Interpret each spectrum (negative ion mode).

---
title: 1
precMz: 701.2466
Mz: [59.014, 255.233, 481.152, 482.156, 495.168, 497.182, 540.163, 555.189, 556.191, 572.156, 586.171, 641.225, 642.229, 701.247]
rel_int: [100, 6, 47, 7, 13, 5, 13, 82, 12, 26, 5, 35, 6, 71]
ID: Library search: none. Tentative formulas, best first: C35H40F2N2O9P- (score 0.81, explains 100%). The first would be C35H41F2N2O9P as [M-H]-. If C35H40F2N2O9P-: peaks explained: 641.225 C33H36F2N2O7P-, 555.189 C29H30F2N2O5P-, 540.163 C32H24F2NO5-, 255.233 C16H31O2-, 59.014 C2H3O2-. Neutral losses: C2H4O2 to 641.225, C6H10O4 to 555.189. CE 27.5.

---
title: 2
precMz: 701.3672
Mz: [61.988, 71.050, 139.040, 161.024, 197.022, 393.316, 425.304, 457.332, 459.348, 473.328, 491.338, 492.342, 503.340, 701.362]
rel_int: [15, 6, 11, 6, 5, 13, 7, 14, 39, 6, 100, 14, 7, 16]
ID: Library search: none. Tentative formulas, best first: C41H48F3N4O3- (score 0.43, explains 100%). Fragments with one fitting formula: 139.040 C7H7O3-, 71.050 C4H7O-. CE 27.5.

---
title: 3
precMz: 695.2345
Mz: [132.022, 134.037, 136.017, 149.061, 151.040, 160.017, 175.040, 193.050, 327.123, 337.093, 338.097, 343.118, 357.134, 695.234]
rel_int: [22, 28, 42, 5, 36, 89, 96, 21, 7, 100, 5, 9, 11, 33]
label: [null, "C8H6O2-•", "C7H4O3-•", "C9H9O2-", "C8H7O3-", null, "C10H7O3-", "C10H9O4-", "C19H19O5-", "C16H17O8-", null, "C19H19O6-", "C20H21O6-", "C36H39O14- (precursor)"]
ID: [M-H]- of C36H40O14; a weak lead is Pinoresinol-4'-o-[6'-o-(e)-feruloyl]-beta-glucopyranoside, COc1cc(C=CC(=O)OCC2OC(Oc3ccc(C4OCC5C(c6ccc(O)c(OC)c6)OCC45)cc3OC)C(O)C(O)C2O)ccc1O or something close to it. Estimated probability 0.52. CE 27.5.
Candidates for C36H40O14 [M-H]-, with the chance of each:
- COc1cc(C=CC(=O)OC2C(Oc3ccc(C4OCC5C(c6ccc(O)c(OC)c6)OCC45)cc3OC)OC(CO)C(O)C2O)ccc1O (in silico) 0.06
- COc1cc(C=CC(=O)OC2C(O)C(CO)OC(Oc3ccc(C4OCC5C(c6ccc(O)c(OC)c6)OCC45)cc3OC)C2O)ccc1O (in silico) 0.04
- Pinoresinol-4'-o-[6'-o-(e)-feruloyl]-beta-glucopyranoside, COc1cc(C=CC(=O)OCC2OC(Oc3ccc(C4OCC5C(c6ccc(O)c(OC)c6)OCC45)cc3OC)C(O)C(O)C2O)ccc1O 0.03
- not listed 0.87

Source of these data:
Organism listed for the study: Rosa multiflora
MS platform: Q Exactive
Title: Reference metabolome of Rosa multiflora, several tissues, redundant spectra removed
